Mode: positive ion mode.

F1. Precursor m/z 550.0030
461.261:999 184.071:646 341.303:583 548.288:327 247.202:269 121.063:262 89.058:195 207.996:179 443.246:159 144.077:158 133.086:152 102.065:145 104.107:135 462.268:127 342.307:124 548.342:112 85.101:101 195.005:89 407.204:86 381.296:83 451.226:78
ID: Small ions: 104.107 C5H14NO+, 102.065 C3H8N3O+. No formula scored well. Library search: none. Retention 392 s.

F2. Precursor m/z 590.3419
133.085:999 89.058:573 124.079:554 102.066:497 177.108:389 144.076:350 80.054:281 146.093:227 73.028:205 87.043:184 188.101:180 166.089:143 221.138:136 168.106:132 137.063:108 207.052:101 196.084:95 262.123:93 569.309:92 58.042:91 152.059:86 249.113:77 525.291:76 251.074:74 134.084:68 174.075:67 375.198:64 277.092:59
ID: Small ions: 89.058 C4H9O2+, 87.043 C4H7O2+, 73.028 C3H5O2+. No formula scored well. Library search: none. Retention 299 s.

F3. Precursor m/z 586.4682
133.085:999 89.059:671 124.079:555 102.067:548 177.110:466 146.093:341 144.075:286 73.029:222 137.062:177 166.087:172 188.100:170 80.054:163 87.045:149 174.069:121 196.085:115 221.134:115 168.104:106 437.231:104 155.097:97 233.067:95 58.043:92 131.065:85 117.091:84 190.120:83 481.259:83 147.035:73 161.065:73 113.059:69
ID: Small ions: 144.075 C5H10N3O2+, 113.059 C6H9O2+, 89.059 C4H9O2+. No formula scored well. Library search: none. Retention 298 s.

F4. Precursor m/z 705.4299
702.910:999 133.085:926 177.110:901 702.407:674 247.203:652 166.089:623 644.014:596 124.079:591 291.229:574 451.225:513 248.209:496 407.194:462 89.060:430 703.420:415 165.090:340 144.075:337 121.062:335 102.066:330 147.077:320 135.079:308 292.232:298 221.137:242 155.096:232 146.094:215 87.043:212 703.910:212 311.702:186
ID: Small ions: 144.075 C5H10N3O2+, 135.079 C9H11O+, 87.043 C4H7O2+. No formula scored well. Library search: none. Retention 393 s.

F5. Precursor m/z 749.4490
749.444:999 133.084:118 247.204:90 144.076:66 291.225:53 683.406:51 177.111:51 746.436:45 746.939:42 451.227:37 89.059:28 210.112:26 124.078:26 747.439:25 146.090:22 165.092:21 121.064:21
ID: Small ions: 121.064 C8H9O+, 89.059 C4H9O2+. No formula scored well. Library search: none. Retention 393 s.

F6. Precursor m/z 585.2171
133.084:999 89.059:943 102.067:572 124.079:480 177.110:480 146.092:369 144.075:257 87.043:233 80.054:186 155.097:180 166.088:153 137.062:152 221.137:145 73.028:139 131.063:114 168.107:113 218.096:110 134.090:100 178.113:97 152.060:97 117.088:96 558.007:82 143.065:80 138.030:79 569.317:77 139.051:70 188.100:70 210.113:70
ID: Small ions: 144.075 C5H10N3O2+, 89.059 C4H9O2+, 87.043 C4H7O2+, 73.028 C3H5O2+. No formula scored well. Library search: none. Retention 299 s.

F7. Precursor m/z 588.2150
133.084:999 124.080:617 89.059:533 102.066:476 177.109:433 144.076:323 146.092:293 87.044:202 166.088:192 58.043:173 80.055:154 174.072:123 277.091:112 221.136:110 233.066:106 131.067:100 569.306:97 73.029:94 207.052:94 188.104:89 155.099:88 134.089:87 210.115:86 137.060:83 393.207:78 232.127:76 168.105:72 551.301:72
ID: Small ions: 89.059 C4H9O2+, 87.044 C4H7O2+. No formula scored well. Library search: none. Retention 299 s.

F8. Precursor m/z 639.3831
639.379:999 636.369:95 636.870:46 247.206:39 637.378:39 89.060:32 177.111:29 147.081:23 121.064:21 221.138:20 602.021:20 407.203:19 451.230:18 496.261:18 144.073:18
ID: Small ions: 121.064 C8H9O+, 89.060 C4H9O2+. No formula scored well. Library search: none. Retention 394 s.

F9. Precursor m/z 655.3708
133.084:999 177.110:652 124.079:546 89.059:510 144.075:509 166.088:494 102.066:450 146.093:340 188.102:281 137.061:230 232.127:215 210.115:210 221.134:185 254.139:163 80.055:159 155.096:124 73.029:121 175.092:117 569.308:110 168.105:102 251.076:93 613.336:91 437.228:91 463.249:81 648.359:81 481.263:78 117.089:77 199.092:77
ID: Small ions: 144.075 C5H10N3O2+, 89.059 C4H9O2+. No formula scored well. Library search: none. Retention 297 s.

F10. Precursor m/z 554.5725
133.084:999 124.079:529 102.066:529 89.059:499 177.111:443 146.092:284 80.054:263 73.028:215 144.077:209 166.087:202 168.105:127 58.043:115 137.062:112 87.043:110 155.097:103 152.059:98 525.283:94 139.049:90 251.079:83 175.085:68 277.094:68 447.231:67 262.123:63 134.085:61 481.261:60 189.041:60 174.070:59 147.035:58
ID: Small ions: 89.059 C4H9O2+, 87.043 C4H7O2+, 73.028 C3H5O2+. No formula scored well. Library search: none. Retention 297 s.

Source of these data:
Species: Homo sapiens
Instrument: impact
Clinical group: inflammatory bowel disease
Material: intestinal biopsy
